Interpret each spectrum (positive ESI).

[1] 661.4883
57.070   32 [C4H9+], 59.050   11 [C3H7O+], 67.055   47 [C5H7+], 69.070   27 [C5H9+], 71.086   22 [C5H11+]
79.055   19 [C6H7+], 81.070   84 [C6H9+], 83.085   33 [C6H11+], 87.044   34 [C4H7O2+], 89.060   100
93.070   34 [C7H9+], 95.085   74 [C7H11+], 97.101   27 [C7H13+], 107.086   30 [C8H11+], 109.101   77 [C8H13+]
121.101   46 [C9H13+], 123.117   26 [C9H15+], 133.086   55, 135.117   40 [C10H15+], 137.133   21 [C10H17+]
149.133   24 [C11H17+], 163.148   23 [C12H19+], 177.112   10, 177.164   20 [C13H21+], 227.200   46 [C14H27O2+]
343.335   53 [C25H43+], 344.340   35, 447.347   10
Result: Likely formula C34H70O10 ([M+Na]+, ion C34H70NaO10+). This ion alone may not settle the call. Retention 8.3 min.

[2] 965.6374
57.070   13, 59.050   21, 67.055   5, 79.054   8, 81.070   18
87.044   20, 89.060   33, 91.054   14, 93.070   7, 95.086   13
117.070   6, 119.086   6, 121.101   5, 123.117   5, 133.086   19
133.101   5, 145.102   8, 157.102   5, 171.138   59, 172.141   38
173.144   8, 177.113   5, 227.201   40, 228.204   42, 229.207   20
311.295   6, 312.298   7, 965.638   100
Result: Low-mass fragments fit 171.138 C10H19O2+, 123.117 C9H15+, 121.101 C9H13+, 119.086 C9H11+, 117.070 C9H9+, 95.086 C7H11+, 93.070 C7H9+, 91.054 C7H7+, 89.060 C4H9O2+, 87.044 C4H7O2+, 81.070 C6H9+, 79.054 C6H7+, 67.055 C5H7+, 59.050 C3H7O+, 57.070 C4H9+. Retention 8.3 min.

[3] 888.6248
87.044   6 [C4H7O2+], 89.060   14 [C4H9O2+], 103.039   16 [C4H7O3+], 131.070   2, 133.086   10
147.065   2, 177.112   2, 311.294   100 [C20H39O2+], 312.297   8
Result: Tentatively CCCCCCCCCCCCCCCCCC(=O)OCCOCCOCCOCCOCCOCCOCCOCCOCCOCCOCCOCCOCC(=O)O or a related isomer (C44H86O16, [M+NH4]+). Class: Carboxylic acids and derivatives. Retention 8.4 min.
Possible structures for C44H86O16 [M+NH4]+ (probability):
CCCCCCCCCCCCCCCCCC(=O)OCCOCCOCCOCCOCCOCCOCCOCCOCCOCCOCCOCCOCC(=O)O, p=68%
other, p=32%

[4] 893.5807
57.070   7 [C4H9+], 67.055   7 [C5H7+], 71.086   6 [C5H11+], 81.070   9 [C6H9+], 87.044   9 [C4H7O2+]
89.060   41 [C4H9O2+], 91.054   7 [C7H7+], 93.070   8 [C7H9+], 95.086   21 [C7H11+], 105.070   6 [C8H9+]
107.085   6 [C8H11+], 107.907   6, 109.101   6 [C8H13+], 117.070   6 [C9H9+], 119.085   8 [C9H11+]
131.085   7 [C10H11+], 133.086   19, 135.117   8 [C10H15+], 227.201   7 [C14H27O2+], 275.110   8 [C10H20NaO7+]
311.294   9 [C20H39O2+], 313.300   6, 319.137   9 [C12H24NaO8+], 375.199   5 [C16H32NaO8+], 393.211   6 [C18H33O9+]
495.239   9, 642.865   5, 893.578   100 [C44H86NaO16+ (precursor)]
Result: Tentatively CCCCCCCCCCCCCCCCCC(=O)OCCOCCOCCOCCOCCOCCOCCOCCOCCOCCOCCOCCOCC(=O)O or a related isomer (C44H86O16, [M+Na]+). Class: Carboxylic acids and derivatives. This ion alone may not settle the call. Retention 8.4 min.

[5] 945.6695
57.070   2, 81.070   2, 87.044   6 [C4H7O2+], 89.060   27 [C4H9O2+], 95.085   2
133.086   14, 177.112   3, 311.294   100 [C20H39O2+], 312.297   10
Result: Ion formula probably C48H97O17+. Retention 8.4 min.

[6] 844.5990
87.044   6 [C4H7O2+], 89.060   12 [C4H9O2+], 103.039   15 [C4H7O3+], 133.086   8, 147.065   2
311.294   100 [C20H39O2+], 312.297   9
Result: Tentatively CCCCCCCCCCCCCCCCCC(=O)OCCOCCOCCOCCOCCOCCOCCOCCOCCOCCOCCOCC(=O)O or a related isomer (C42H82O15, [M+NH4]+). Class: Carboxylic acids and derivatives. Retention 8.4 min.
Possible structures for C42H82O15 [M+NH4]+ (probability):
CCCCCCCCCCCCCCCCCC(=O)OCCOCCOCCOCCOCCOCCOCCOCCOCCOCCOCCOCC(=O)O, p=69%
other, p=31%

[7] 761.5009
57.070   1 [C4H9+], 59.050   2 [C3H7O+], 71.086   1 [C5H11+], 73.029   1, 87.044   2 [C4H7O2+]
89.060   6 [C4H9O2+], 103.039   1, 133.086   3, 184.074   2 [C9H12O4+•], 227.201   1
301.124   1, 311.294   2 [C20H39O2+], 312.297   2, 313.301   1, 314.304   1
345.153   1, 375.199   1 [C16H32NaO8+], 393.210   5 [C16H34NaO9+], 407.191   1 [C18H31O10+], 419.226   3
437.235   2 [C18H38NaO10+], 451.215   13 [C18H36NaO11+], 452.217   1, 477.231   2 [C20H38NaO11+], 495.242   5
703.497   14, 704.498   3, 761.503   100 [C38H74NaO13+ (precursor)]
Result: [M+Na]+ of C38H74O13; probably CCCCCCCCCCCCCCCCCC(=O)OCCOCCOCCOCCOCCOCCOCCOCCOCCOCC(=O)O or a near isomer. Retention 8.4 min.
Possible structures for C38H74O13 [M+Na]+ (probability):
CCCCCCCCCCCCCCCCCC(=O)OCCOCCOCCOCCOCCOCCOCCOCCOCCOCC(=O)O, p=74%
other, p=26%

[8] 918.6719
57.070   2, 87.044   4, 89.060   26 [C4H9O2+], 133.086   16, 177.112   3
311.294   100 [C20H39O2+], 312.297   7
Result: [M+NH4]+ of C46H92O16; probably CCCCCCCCCCCCCCCCCC(=O)OCCOCCOCCOCCOCCOCCOCCOCCOCCOCCOCCOCCOCCOCCO or a near isomer. Class: Fatty Acyls. Retention 8.4 min.
Possible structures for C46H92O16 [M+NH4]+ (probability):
CCCCCCCCCCCCCCCCCC(=O)OCCOCCOCCOCCOCCOCCOCCOCCOCCOCCOCCOCCOCCOCCO, p=70%
other, p=30%

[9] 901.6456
87.044   4, 89.060   24 [C4H9O2+], 133.086   12, 177.112   3, 311.294   100 [C20H39O2+]
312.297   11
Result: Ion formula probably C46H93O16+. Retention 8.4 min.
Possible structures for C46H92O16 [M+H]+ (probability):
CCCCCCCCCCCCCCCCCC(=O)OCCOCCOCCOCCOCCOCCOCCOCCOCCOCCOCCOCCOCCOCCO, p=49%
other, p=51%

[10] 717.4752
59.050   3 [C3H7O+], 81.070   1 [C6H9+], 89.060   2 [C4H9O2+], 93.070   1, 95.086   1 [C7H11+]
117.091   1 [C6H13O2+], 133.086   1, 227.202   2, 311.293   1, 349.185   1 [C16H29O8+]
375.199   2 [C16H32NaO8+], 393.210   3 [C16H34NaO9+], 407.188   4 [C16H32NaO10+], 433.205   2 [C18H34NaO10+], 451.215   8 [C18H36NaO11+]
659.471   13, 660.475   2, 717.476   100 [C36H70NaO12+ (precursor)]
Result: Likely formula C36H70O12 ([M+Na]+, ion C36H70NaO12+). Retention 8.4 min.
Possible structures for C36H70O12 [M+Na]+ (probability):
CCCCCCCCCCCCCCCCCC(=O)OCCOCCOCCOCCOCCOCCOCCOCCOCC(=O)O, p=43%
other, p=57%

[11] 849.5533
59.049   5 [C3H7O+], 71.086   3 [C5H11+], 81.070   11 [C6H9+], 87.044   12 [C4H7O2+], 89.060   19 [C4H9O2+]
93.070   3 [C7H9+], 95.086   4 [C7H11+], 105.070   3 [C8H9+], 119.086   4 [C9H11+], 131.086   4 [C10H11+]
133.086   6, 147.162   3, 217.106   4 [C10H17O5+], 231.084   6 [C8H16NaO6+], 275.110   17 [C10H20NaO7+]
287.147   3 [C12H24NaO6+], 305.157   5 [C12H26NaO7+], 319.136   19 [C12H24NaO8+], 349.182   7 [C14H30NaO8+], 363.163   13 [C14H28NaO9+]
407.187   4 [C16H32NaO10+], 491.395   3 [C27H55O7+], 849.553   100 [C42H82NaO15+ (precursor)]
Result: Ion formula probably C42H82NaO15+. Retention 8.4 min.

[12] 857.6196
57.070   2, 87.044   4, 89.060   23 [C4H9O2+], 133.086   13, 177.112   3
311.294   100 [C20H39O2+], 312.297   10
Result: Ion formula probably C44H89O15+. Retention 8.5 min.

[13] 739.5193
57.070   4, 71.086   3, 87.044   7 [C4H7O2+], 89.060   15 [C4H9O2+], 103.039   10 [C4H7O3+]
133.086   7, 311.294   100 [C20H39O2+], 312.297   10
Result: [M+H]+ of C38H74O13; probably CCCCCCCCCCCCCCCCCC(=O)OCCOCCOCCOCCOCCOCCOCCOCCOCCOCC(=O)O or a near isomer. Class: Carboxylic acids and derivatives. Retention 8.5 min.
Possible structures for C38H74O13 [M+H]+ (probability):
CCCCCCCCCCCCCCCCCC(=O)OCCOCCOCCOCCOCCOCCOCCOCCOCCOCC(=O)O, p=74%
other, p=26%

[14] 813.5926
57.070   2, 87.044   3, 89.060   21 [C4H9O2+], 133.086   11, 177.112   2
311.294   100 [C20H39O2+], 312.297   9
Result: Tentatively CCCCCCCCCCCCCCCCCC(=O)OCCOCCOCCOCCOCCOCCOCCOCCOCCOCCOCCOCCO or a related isomer (C42H84O14, [M+H]+). Class: Fatty Acyls. Retention 8.5 min.
Possible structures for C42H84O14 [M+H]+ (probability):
CCCCCCCCCCCCCCCCCC(=O)OCCOCCOCCOCCOCCOCCOCCOCCOCCOCCOCCOCCO, p=68%
other, p=32%

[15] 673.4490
59.050   1 [C3H7O+], 113.060   1 [C6H9O2+], 227.201   1 [C14H27O2+], 305.158   1 [C12H26NaO7+], 331.173   1 [C14H28NaO7+]
345.153   1, 349.183   3 [C14H30NaO8+], 363.163   3 [C14H28NaO9+], 389.179   1 [C16H30NaO9+], 407.189   13 [C16H32NaO10+]
408.193   1, 615.445   12, 616.449   2, 673.450   100 [C34H66NaO11+ (precursor)]
Result: Tentatively CCCCCCCCCCCCCCCCCC(=O)OCCOCCOCCOCCOCCOCCOCCOCC(=O)O or a related isomer (C34H66O11, [M+Na]+). Class: Carboxylic acids and derivatives. Retention 8.5 min.
Possible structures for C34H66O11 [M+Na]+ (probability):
CCCCCCCCCCCCCCCCCC(=O)OCCOCCOCCOCCOCCOCCOCCOCC(=O)O, p=64%
other, p=36%

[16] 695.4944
59.050   4, 87.044   7 [C4H7O2+], 89.060   6 [C4H9O2+], 101.060   4, 103.039   10 [C4H7O3+]
133.086   3, 309.279   3, 311.294   100 [C20H39O2+], 312.297   11
Result: [M+H]+ of C36H70O12; probably CCCCCCCCCCCCCCCCCC(=O)OCCOCCOCCOCCOCCOCCOCCOCCOCC(=O)O or a near isomer. Class: Carboxylic acids and derivatives. Retention 8.5 min.
Possible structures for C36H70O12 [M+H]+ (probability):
CCCCCCCCCCCCCCCCCC(=O)OCCOCCOCCOCCOCCOCCOCCOCCOCC(=O)O, p=71%
other, p=29%

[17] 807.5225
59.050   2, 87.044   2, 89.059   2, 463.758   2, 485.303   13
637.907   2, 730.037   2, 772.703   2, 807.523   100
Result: Low-mass fragments fit 89.059 C4H9O2+, 87.044 C4H7O2+, 59.050 C3H7O+. Retention 8.5 min.

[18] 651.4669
87.044   3, 89.060   4, 101.060   4 [C5H9O2+], 103.039   10 [C4H7O3+], 311.294   100 [C20H39O2+]
312.297   11
Result: Tentatively CCCCCCCCCCCCCCCCCC(=O)OCCOCCOCCOCCOCCOCCOCCOCC(=O)O or a related isomer (C34H66O11, [M+H]+). Retention 8.5 min.
Possible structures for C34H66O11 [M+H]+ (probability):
CCCCCCCCCCCCCCCCCC(=O)OCCOCCOCCOCCOCCOCCOCCOCC(=O)O, p=64%
other, p=36%

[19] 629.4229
261.130   1, 275.110   1 [C10H20NaO7+], 305.156   4 [C12H26NaO7+], 319.136   9 [C12H24NaO8+], 320.140   2
345.152   2 [C14H26NaO8+], 363.163   20 [C14H28NaO9+], 364.165   5, 571.418   8, 572.421   6
629.424   100 [C32H62NaO10+ (precursor)]
Result: Tentatively CCCCCCCCCCCCCCCCCC(=O)OCCOCCOCCOCCOCCOCCOCC(=O)O or a related isomer (C32H62O10, [M+Na]+). Class: Carboxylic acids and derivatives. Retention 8.5 min.
Possible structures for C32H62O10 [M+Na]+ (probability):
CCCCCCCCCCCCCCCCCC(=O)OCCOCCOCCOCCOCCOCCOCC(=O)O, p=51%
other, p=49%

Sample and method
Organism or sample type: Homo sapiens
MS platform: Q Exactive
Study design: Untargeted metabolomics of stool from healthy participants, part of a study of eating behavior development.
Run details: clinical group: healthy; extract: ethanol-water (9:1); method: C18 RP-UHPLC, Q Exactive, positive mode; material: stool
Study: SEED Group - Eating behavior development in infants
Keywords: Metabolomics
Repository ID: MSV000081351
